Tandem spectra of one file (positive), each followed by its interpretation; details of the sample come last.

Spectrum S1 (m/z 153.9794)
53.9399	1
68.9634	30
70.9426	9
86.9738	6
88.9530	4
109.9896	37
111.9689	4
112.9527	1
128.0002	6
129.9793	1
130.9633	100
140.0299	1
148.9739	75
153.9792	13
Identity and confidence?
Reads as inorganic or metal-containing ion. Confidence 0.80. Retention 9.3 min.

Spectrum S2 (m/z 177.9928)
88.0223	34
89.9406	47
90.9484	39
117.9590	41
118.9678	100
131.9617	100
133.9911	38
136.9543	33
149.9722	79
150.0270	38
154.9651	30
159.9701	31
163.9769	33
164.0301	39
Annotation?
Reads as inorganic or metal-containing ion. Confidence 0.80. Retention 9.3 min.

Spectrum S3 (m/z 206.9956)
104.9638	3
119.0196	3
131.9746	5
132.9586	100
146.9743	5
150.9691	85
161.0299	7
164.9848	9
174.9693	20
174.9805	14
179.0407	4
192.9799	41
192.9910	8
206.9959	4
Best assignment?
Reads as inorganic or metal-containing ion. Confidence 0.80. Retention 9.3 min.

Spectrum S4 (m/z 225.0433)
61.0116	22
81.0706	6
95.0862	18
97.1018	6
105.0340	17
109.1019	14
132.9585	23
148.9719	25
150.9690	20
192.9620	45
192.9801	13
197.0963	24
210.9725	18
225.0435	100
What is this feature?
Small ions: 81.0706 C6H9+. Retention 9.3 min.

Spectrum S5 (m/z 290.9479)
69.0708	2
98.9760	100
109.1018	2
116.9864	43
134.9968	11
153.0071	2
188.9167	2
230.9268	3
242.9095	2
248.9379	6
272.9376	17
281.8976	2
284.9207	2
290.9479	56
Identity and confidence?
Reads as inorganic or metal-containing ion. Confidence 0.80. Retention 9.3 min.

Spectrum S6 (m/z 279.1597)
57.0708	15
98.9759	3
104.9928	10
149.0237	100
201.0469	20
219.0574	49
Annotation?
Best ion formula, uncertain: C16H23O4+. This spectrum alone may not be enough to confirm it. Confidence 0.76. Retention 9.3 min.
Peak formulas, by exact mass: m/z 149.0237 C8H5O3+ | m/z 57.0708 C4H9+

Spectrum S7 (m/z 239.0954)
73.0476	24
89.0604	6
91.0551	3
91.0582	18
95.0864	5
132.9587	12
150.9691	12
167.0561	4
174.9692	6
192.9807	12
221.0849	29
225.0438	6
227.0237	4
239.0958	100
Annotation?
Reads as siloxane background ion. Confidence 0.95. Retention 9.3 min.

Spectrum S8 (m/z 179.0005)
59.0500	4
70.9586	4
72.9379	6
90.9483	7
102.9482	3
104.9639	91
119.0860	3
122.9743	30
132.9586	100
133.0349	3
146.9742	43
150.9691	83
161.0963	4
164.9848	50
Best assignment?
Reads as inorganic or metal-containing ion. Confidence 0.80. Retention 9.3 min.

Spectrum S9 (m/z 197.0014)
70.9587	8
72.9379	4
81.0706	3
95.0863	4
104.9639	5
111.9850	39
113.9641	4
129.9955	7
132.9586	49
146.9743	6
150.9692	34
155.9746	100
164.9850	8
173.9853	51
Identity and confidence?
Reads as inorganic or metal-containing ion. Confidence 0.80. Retention 9.3 min.

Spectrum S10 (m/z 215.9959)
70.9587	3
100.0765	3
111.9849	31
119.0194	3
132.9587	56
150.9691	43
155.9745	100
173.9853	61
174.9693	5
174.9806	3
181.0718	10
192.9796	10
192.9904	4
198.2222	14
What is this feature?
Reads as inorganic or metal-containing ion. Confidence 0.80. Retention 9.3 min.

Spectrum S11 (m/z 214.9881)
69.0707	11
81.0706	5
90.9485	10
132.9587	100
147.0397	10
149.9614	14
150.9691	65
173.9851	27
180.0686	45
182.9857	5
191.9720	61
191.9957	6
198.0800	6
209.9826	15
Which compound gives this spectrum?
Reads as inorganic or metal-containing ion. Confidence 0.80. Retention 9.4 min.

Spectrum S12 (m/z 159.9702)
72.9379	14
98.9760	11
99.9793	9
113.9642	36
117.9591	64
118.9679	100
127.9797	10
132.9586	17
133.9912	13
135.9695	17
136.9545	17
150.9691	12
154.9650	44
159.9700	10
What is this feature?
Reads as inorganic or metal-containing ion. Confidence 0.80. Retention 9.3 min.

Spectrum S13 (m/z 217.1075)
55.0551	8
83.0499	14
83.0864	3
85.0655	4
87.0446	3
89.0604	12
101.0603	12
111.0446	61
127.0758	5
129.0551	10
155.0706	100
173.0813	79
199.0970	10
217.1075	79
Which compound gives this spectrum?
[M+H]+ of C10H16O5; best candidate, uncertain: Lactone G (AA-DEG), O=C1CCCCC(=O)OCCOCCO1. Confidence 0.62. Retention 9.4 min.
Possible structures for C10H16O5 [M+H]+ (probability): Lactone G (AA-DEG), O=C1CCCCC(=O)OCCOCCO1: 0.62 | none of these: 0.38
Peak formulas, by exact mass: m/z 217.1075 C10H17O5+ (precursor) | m/z 199.0970 C10H15O4+ | m/z 173.0813 C8H13O4+ | m/z 155.0706 C8H11O3+ | m/z 129.0551 C6H9O3+ | m/z 127.0758 C7H11O2+ | m/z 111.0446 C6H7O2+ | m/z 101.0603 C5H9O2+ | m/z 89.0604 C4H9O2+ | m/z 83.0499 C5H7O+ | m/z 55.0551 C4H7+

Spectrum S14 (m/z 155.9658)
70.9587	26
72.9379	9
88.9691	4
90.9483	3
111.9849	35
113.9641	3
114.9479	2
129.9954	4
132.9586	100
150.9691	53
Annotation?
Reads as inorganic or metal-containing ion. Confidence 0.80. Retention 9.3 min.

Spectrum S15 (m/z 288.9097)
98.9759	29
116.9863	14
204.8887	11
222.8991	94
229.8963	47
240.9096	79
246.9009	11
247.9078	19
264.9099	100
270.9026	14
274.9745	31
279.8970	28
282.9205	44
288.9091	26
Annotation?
Reads as inorganic or metal-containing ion. Confidence 0.80. Retention 9.3 min.

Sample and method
Instrument: Q Exactive
Run type: blank
Study: Tiny Earth JGI strains Batch 1
